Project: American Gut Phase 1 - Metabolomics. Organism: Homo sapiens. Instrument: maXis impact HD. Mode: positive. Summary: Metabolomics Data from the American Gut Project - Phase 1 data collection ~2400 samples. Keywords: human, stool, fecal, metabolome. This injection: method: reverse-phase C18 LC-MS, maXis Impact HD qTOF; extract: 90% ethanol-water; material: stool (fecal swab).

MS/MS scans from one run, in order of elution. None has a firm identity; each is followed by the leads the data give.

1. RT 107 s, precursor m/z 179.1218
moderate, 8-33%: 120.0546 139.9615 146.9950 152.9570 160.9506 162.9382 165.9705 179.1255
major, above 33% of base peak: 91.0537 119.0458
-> Unassigned.

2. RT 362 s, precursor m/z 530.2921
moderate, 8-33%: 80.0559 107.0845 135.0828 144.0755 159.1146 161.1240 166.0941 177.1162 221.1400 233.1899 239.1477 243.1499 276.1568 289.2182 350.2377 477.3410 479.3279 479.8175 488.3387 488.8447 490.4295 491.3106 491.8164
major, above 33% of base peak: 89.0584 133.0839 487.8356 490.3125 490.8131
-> Fragments with one fitting formula: 144.0755 C5H10N3O2+, 107.0845 C8H11+.

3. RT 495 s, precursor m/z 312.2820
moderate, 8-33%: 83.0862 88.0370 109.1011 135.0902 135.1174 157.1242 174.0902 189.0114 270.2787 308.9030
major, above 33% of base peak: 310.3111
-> Fragments with one fitting formula: 109.1011 C8H13+, 83.0862 C6H11+.

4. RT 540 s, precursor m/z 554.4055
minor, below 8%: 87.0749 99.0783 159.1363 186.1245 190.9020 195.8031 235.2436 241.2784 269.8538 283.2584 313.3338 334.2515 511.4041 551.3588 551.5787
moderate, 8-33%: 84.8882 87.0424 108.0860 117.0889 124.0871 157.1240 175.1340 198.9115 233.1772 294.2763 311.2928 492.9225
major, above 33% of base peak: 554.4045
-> Best ion formula, uncertain: C31H56NO7+. This scan alone may not settle the call.
